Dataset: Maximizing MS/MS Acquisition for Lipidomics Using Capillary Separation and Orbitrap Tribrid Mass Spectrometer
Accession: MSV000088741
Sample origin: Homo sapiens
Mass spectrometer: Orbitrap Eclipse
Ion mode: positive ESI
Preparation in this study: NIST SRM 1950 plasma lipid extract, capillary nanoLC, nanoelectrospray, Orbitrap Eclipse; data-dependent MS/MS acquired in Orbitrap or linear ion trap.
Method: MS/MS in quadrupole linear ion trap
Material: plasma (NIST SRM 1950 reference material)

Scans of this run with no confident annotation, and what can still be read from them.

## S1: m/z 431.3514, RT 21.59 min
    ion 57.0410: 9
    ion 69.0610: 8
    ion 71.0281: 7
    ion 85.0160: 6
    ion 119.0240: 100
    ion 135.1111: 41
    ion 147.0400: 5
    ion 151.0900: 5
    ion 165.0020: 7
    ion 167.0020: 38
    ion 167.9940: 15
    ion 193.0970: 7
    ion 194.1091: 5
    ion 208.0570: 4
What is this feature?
Tentative composition C28H47O3+. A better scan would help confirm this. Much of the strong signal is not assigned to this ion.

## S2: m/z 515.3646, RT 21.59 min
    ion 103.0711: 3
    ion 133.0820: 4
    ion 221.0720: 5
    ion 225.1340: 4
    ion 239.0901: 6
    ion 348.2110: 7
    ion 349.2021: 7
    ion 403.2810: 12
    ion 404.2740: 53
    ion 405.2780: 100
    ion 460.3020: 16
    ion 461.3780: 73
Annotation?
Composition C32H52O3P+; not identified further. A better scan would help confirm this. Much of the strong signal is not assigned to this ion.

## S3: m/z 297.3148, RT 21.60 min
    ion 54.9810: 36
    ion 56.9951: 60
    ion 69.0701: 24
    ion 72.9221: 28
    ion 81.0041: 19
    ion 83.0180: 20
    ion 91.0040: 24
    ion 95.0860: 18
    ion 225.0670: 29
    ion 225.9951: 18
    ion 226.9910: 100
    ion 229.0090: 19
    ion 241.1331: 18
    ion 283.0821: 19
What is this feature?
No formula scored well. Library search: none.

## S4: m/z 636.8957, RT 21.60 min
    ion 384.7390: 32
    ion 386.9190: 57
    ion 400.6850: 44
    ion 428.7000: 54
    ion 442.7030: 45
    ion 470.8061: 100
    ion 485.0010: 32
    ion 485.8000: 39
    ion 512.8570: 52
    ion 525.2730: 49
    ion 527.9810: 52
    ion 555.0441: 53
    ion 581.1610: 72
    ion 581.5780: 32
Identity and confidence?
Reads as inorganic or metal-containing ion. Confidence 0.65.

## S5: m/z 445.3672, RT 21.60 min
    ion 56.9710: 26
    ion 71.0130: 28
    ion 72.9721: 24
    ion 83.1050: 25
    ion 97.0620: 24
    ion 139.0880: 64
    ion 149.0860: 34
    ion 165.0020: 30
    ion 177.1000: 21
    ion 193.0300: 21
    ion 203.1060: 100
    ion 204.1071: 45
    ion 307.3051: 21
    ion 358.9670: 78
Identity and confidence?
Tentative composition C29H49O3+. Much of the strong signal is not assigned to this ion.

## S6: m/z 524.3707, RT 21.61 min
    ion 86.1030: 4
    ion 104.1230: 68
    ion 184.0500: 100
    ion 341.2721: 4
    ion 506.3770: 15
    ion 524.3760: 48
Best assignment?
Tentative composition C26H55NO7P+. A better scan would help confirm this.

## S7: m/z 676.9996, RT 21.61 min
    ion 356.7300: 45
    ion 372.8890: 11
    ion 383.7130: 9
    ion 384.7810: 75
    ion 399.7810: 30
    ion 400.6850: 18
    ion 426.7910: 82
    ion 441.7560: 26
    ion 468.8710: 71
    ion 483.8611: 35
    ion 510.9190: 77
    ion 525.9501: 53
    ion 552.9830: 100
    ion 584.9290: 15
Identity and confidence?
Reads as inorganic or metal-containing ion. Confidence 0.65.

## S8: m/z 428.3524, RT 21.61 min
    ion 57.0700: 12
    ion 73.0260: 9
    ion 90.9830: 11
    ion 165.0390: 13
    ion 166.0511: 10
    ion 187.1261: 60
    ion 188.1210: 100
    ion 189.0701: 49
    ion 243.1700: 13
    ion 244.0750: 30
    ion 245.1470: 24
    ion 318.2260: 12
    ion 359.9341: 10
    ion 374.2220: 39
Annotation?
Composition C28H46NO2+; not identified further. A better scan would help confirm this. Much of the strong signal is not assigned to this ion.

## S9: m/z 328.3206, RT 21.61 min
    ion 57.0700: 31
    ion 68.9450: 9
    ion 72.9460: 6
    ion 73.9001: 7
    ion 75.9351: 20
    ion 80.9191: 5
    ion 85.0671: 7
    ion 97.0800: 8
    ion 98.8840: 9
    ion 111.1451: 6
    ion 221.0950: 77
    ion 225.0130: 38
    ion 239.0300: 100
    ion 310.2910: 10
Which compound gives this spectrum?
Tentative composition C20H42NO2+. Much of the strong signal is not assigned to this ion.

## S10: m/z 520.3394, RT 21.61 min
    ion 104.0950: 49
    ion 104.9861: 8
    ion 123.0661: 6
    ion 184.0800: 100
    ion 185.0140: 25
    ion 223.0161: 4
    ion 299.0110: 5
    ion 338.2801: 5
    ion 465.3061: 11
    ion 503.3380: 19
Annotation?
Tentative composition C26H51NO7P+. A better scan would help confirm this.

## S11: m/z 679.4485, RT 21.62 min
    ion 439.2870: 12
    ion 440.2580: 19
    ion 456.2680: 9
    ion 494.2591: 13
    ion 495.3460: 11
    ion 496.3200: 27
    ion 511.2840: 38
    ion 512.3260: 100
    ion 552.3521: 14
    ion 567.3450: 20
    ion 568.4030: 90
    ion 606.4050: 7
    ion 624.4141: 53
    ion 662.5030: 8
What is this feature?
Tentative composition C42H64O5P+. A better scan would help confirm this.

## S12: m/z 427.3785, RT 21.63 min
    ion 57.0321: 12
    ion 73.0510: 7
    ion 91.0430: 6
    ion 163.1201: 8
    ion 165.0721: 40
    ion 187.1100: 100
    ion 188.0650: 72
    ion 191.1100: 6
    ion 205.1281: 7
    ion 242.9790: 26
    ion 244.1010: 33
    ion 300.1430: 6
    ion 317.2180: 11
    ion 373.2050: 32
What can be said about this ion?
Tentative composition C26H51O4+. A better scan would help confirm this. Much of the strong signal is not assigned to this ion.

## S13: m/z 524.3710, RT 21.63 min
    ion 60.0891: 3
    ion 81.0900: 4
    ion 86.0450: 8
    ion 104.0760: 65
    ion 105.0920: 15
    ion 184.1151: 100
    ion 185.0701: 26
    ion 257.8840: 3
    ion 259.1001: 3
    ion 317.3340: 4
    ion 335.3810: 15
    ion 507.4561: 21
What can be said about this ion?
Composition C26H55NO7P+; not identified further. A better scan would help confirm this. Much of the strong signal is not assigned to this ion.

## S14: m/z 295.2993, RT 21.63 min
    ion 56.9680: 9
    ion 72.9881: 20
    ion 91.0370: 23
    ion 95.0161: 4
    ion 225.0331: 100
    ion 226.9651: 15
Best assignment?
Tentative composition C20H39O+. A better scan would help confirm this. Much of the strong signal is not assigned to this ion.

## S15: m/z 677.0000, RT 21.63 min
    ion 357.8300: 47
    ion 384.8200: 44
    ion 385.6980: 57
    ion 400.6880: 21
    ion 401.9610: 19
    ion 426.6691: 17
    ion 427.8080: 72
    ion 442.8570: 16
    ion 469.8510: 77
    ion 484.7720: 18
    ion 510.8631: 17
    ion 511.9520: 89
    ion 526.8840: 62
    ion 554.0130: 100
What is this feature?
Reads as inorganic or metal-containing ion. Confidence 0.65.

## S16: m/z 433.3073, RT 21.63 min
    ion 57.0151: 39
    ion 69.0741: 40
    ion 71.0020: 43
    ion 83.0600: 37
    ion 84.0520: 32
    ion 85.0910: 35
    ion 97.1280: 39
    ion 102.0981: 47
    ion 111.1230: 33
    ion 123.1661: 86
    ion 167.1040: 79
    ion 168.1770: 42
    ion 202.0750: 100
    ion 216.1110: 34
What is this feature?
Tentative composition C28H42NaO2+. Another ion of the same compound would help confirm this. Much of the strong signal is not assigned to this ion.

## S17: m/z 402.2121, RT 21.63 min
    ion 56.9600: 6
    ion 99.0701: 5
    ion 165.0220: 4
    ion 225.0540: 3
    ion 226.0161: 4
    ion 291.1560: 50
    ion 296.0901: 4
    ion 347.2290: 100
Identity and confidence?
Reads as siloxane background ion. A better scan would help confirm this. Confidence 0.93.

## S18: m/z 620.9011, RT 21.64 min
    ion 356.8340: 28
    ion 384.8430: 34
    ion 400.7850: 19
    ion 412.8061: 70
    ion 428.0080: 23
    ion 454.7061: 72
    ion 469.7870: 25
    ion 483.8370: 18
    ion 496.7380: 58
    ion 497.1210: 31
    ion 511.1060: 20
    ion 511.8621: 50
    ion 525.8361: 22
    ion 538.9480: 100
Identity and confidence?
Reads as inorganic or metal-containing ion. Confidence 0.65.

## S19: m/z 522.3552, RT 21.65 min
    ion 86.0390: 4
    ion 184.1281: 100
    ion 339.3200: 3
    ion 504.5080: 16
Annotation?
Composition C26H53NO7P+; not identified further. A better scan would help confirm this. Much of the strong signal is not assigned to this ion.

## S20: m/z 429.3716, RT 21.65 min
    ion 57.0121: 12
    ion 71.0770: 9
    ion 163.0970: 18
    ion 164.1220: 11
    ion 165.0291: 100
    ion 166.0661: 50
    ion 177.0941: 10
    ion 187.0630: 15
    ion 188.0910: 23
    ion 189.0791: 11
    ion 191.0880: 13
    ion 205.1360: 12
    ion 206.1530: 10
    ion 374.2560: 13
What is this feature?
Tentative composition C29H49O2+. A better scan would help confirm this. Much of the strong signal is not assigned to this ion.

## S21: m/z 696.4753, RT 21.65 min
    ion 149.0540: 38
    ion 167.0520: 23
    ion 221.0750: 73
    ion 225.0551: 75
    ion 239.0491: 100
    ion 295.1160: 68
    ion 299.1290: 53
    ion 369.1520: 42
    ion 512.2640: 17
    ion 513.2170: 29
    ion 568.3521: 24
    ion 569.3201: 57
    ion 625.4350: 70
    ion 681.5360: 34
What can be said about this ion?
Tentative composition C42H67NO5P+. Another ion of the same compound would help confirm this.

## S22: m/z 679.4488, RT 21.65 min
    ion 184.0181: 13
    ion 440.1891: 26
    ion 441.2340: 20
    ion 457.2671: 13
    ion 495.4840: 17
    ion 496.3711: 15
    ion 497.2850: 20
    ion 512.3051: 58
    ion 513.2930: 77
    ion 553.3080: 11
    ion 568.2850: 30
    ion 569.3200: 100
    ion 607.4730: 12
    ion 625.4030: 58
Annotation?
Tentative composition C42H64O5P+. A better scan would help confirm this. Much of the strong signal is not assigned to this ion.

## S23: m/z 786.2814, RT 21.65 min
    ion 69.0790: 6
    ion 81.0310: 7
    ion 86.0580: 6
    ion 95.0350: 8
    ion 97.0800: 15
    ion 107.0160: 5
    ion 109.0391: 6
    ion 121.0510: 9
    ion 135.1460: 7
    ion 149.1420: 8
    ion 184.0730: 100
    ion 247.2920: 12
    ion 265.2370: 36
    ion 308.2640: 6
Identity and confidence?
No formula scored well. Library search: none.

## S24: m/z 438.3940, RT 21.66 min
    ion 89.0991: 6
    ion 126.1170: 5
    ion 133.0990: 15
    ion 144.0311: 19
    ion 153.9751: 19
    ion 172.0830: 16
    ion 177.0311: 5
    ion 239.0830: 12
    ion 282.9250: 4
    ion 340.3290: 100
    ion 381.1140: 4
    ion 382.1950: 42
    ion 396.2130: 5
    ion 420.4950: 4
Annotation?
Tentative composition C27H52NO3+. A better scan would help confirm this. Much of the strong signal is not assigned to this ion.

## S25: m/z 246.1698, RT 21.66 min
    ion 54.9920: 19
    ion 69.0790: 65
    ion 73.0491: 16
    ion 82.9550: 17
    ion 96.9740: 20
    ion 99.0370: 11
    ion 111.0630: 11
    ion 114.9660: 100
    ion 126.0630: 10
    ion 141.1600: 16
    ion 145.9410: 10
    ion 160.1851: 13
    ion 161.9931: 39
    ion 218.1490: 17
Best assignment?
Tentative composition C12H24NO4+. Much of the strong signal is not assigned to this ion.

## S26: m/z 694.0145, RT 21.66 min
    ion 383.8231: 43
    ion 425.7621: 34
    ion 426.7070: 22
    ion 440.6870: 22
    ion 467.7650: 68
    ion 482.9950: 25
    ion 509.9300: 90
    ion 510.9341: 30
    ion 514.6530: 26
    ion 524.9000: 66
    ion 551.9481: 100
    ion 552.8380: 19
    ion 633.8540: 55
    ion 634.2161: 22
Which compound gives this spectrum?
Reads as inorganic or metal-containing ion. Confidence 0.65.

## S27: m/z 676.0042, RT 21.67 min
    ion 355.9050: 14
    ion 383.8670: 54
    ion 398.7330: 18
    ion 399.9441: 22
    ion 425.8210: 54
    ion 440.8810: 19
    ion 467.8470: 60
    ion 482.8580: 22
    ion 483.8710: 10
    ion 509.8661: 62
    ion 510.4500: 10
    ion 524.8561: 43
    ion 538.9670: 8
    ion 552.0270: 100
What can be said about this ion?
Reads as inorganic or metal-containing ion. Confidence 0.65.

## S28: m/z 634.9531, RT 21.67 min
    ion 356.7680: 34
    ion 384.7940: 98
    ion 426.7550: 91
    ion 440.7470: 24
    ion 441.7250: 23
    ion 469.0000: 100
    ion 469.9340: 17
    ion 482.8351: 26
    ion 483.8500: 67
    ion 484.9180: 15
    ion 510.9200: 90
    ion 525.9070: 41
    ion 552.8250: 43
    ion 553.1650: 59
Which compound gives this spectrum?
Reads as inorganic or metal-containing ion. Confidence 0.65.

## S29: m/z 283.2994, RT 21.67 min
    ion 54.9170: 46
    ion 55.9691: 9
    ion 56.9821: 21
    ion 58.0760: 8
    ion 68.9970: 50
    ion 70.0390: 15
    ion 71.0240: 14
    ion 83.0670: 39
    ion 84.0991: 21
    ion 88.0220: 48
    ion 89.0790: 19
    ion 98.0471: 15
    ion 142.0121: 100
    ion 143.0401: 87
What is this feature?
Composition C19H39O+; not identified further. A better scan would help confirm this. Much of the strong signal is not assigned to this ion.
